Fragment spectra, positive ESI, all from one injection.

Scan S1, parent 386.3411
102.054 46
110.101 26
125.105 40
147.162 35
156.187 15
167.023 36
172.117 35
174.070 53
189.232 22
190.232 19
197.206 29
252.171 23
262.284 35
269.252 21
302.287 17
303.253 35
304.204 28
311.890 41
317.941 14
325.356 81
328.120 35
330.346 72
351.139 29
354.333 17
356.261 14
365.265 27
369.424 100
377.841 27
Ion formula probably C24H45NNaO+. Another ion of the same compound would help confirm this. Much of the strong signal is not assigned to this ion. tR 13.4 min.

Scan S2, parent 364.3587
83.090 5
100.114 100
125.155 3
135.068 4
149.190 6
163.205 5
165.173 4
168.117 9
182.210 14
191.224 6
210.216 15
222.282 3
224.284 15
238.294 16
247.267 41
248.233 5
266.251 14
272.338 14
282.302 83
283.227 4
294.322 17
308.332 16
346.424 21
Ion formula probably C24H46NO+. This scan alone may not settle the call. Much of the strong signal is not assigned to this ion. tR 13.2 min.

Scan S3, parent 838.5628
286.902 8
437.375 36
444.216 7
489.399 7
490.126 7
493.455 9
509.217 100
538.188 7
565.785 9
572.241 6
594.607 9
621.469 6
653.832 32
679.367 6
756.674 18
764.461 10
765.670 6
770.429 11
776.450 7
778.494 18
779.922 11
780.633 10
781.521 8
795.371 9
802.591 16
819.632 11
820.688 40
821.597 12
Ion formula probably C46H81NO10P+. tR 13.7 min.

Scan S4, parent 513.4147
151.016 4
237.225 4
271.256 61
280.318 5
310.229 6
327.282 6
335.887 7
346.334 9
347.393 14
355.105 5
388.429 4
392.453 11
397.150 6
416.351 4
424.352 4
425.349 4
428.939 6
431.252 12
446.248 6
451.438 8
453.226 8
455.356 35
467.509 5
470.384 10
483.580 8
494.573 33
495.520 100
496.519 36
Ion formula C28H58NaO6+; adduct and structure open. Another ion of the same compound would help confirm this. tR 13.6 min.

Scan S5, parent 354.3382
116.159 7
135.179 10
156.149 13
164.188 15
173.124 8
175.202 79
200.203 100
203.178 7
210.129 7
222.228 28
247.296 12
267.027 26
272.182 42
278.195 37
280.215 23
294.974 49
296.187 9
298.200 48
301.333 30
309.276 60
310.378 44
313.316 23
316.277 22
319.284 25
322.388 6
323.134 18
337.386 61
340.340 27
Ion formula probably C22H44NO2+. This scan alone may not settle the call. Much of the strong signal is not assigned to this ion. tR 13.1 min.

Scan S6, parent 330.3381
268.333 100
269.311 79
Ion formula C20H44NO2+; adduct and structure open. This scan alone may not settle the call. tR 13.3 min.

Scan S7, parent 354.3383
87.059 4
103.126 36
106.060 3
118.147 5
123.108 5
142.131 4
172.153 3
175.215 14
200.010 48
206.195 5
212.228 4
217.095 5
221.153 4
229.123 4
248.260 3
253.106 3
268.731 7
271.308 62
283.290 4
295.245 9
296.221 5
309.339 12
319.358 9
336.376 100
Ion formula probably C22H44NO2+. This scan alone may not settle the call. Much of the strong signal is not assigned to this ion. tR 13.8 min.

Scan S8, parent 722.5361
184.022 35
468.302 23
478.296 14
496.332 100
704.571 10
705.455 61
Ion formula probably C38H77NO9P+. This scan alone may not settle the call. Much of the strong signal is not assigned to this ion. tR 13.7 min.

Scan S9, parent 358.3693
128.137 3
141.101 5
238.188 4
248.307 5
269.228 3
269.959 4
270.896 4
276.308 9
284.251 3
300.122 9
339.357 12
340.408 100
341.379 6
Ion formula probably C22H48NO2+. Much of the strong signal is not assigned to this ion. tR 13.6 min.

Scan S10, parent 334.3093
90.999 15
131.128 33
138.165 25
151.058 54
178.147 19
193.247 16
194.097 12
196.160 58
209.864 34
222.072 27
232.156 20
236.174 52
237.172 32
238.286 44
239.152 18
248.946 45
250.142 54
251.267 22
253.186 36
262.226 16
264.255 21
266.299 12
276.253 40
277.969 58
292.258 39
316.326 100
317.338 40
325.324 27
Ion formula probably C20H41NNaO+. Another ion of the same compound would help confirm this. Much of the strong signal is not assigned to this ion. tR 13.6 min.

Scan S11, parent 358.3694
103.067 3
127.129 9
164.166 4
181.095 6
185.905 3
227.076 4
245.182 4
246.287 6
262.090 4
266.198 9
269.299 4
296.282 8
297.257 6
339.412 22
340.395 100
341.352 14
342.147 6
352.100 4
Ion formula probably C22H48NO2+. Much of the strong signal is not assigned to this ion. tR 13.2 min.

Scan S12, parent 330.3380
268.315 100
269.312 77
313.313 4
Ion formula probably C20H44NO2+. Much of the strong signal is not assigned to this ion. tR 13.6 min.

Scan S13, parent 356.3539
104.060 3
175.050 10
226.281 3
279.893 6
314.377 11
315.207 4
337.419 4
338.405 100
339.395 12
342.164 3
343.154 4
Ion formula C22H46NO2+; adduct and structure open. This scan alone may not settle the call. Much of the strong signal is not assigned to this ion. tR 13.6 min.

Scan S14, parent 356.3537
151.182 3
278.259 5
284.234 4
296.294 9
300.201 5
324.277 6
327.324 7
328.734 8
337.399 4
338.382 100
Ion formula C22H46NO2+; adduct and structure open. Much of the strong signal is not assigned to this ion. tR 13.3 min.

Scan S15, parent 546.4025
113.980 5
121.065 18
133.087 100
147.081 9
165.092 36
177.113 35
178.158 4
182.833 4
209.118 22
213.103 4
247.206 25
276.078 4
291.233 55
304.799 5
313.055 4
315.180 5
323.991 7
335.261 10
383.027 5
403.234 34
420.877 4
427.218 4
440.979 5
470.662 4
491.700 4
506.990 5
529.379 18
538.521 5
[M+NH4]+ of C29H52O8; a weak lead is CCCCCCCCCc1ccc(OCCOCCOCCOCCOCCOCCOCCO)cc1 or something close to it. Confidence 0.51. tR 13.3 min.
Structure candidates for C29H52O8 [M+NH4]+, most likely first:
- CCCCCCCCCc1ccc(OCCOCCOCCOCCOCCOCCOCCO)cc1: 21%
- CCCCCCC(C)(C)c1ccc(OCCOCCOCCOCCOCCOCCOCCO)cc1: 17%
- something else: 62%
Peaks:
- m/z 403.234 C20H35O8+ (C9H21N lost)
- m/z 291.233 C19H31O2+
- m/z 247.206 C17H27O+
- m/z 209.118 C12H17O3+
- m/z 165.092 C10H13O2+
- m/z 147.081 C10H11O+
- m/z 121.065 C8H9O+

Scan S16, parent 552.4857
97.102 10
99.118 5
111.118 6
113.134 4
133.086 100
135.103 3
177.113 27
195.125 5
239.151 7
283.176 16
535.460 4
[M+NH4]+ of C30H62O7; a weak lead is CCCCCCCCCCCCCCCCCCOCCOCCOCCOCCOCCOCCO or something close to it. Class: Organooxygen compounds. Confidence 0.56. tR 13.2 min.
Structure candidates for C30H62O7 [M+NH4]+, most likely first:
- CCCCCCCCCCCCCCCCCCOCCOCCOCCOCCOCCOCCO: 56%
- something else: 44%
Peaks:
- m/z 283.176 C12H27O7+
- m/z 195.125 C8H19O5+
- m/z 111.118 C8H15+
- m/z 99.118 C7H15+
- m/z 97.102 C7H13+

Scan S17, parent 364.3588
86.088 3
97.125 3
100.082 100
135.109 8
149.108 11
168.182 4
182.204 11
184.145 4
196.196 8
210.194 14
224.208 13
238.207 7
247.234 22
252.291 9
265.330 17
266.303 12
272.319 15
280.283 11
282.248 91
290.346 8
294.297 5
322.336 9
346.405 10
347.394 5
Ion formula probably C24H46NO+. This scan alone may not settle the call. Much of the strong signal is not assigned to this ion. tR 13.5 min.

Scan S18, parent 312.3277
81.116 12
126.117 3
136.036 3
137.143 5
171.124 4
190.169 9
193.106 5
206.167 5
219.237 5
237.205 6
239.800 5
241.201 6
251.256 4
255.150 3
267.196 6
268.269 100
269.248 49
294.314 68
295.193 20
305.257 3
Ion formula probably C20H42NO+. This scan alone may not settle the call. Much of the strong signal is not assigned to this ion. tR 13.5 min.

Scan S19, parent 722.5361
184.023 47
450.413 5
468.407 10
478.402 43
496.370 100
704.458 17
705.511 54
Ion formula probably C38H77NO9P+. This scan alone may not settle the call. tR 13.2 min.

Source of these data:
Source: Homo sapiens
Acquired on: LTQ Orbitrap Velos
Material: cells
Treatment: GFP plasmid
Time: 48 h
Strain: HEK293T
Title: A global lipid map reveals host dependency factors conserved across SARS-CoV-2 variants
